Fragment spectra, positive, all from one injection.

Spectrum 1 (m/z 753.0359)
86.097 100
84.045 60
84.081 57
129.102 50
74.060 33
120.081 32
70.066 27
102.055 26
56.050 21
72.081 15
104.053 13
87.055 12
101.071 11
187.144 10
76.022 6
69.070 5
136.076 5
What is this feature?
Not annotated. Eluted at 4.0 min.

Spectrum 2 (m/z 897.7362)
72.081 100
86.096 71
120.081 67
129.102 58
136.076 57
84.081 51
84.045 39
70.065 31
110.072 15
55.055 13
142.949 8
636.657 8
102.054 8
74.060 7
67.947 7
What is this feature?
No confident match or formula. Eluted at 4.3 min.

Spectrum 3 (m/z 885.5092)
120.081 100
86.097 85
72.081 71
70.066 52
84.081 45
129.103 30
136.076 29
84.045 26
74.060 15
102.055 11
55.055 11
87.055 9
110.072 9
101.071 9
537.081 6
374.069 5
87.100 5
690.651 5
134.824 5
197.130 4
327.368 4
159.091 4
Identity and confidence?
Not annotated. Eluted at 4.4 min.

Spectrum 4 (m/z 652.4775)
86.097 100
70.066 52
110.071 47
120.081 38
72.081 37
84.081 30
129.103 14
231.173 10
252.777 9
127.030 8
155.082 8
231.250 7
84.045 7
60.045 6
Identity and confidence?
No confident match or formula. Eluted at 4.4 min.

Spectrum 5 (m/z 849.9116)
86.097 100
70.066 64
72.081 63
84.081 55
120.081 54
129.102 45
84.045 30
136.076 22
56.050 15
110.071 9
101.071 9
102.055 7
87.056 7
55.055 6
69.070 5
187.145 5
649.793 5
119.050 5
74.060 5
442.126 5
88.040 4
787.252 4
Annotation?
Unassigned. Eluted at 4.7 min.

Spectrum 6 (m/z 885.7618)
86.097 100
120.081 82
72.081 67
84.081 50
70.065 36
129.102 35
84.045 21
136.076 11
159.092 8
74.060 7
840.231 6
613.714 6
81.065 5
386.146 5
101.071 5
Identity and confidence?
No annotation. Eluted at 5.9 min.

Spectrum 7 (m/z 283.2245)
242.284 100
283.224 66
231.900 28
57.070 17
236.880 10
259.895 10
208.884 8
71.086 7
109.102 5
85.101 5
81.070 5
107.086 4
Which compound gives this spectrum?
Composition C15H32NaO3+; not identified further. This ion alone may not settle the call. Much of the strong signal is not assigned to this ion. Eluted at 6.7 min.

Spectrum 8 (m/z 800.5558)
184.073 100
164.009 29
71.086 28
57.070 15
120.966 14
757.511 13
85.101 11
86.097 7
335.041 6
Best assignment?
Tentative composition C45H80NNaO7P+. Likely class: Glycerophospholipids. This ion alone may not settle the call. (p = 0.82). Eluted at 9.2 min.
Assigned peaks: 57.070 = C4H9+; 71.086 = C5H11+; 85.101 = C6H13+; 86.097 = C5H12N+; 164.009 = C2H8NNaO4P+; 757.511 = C43H75NaO7P+ (loss of C2H5N)

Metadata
Sample metadata: blank or medium control
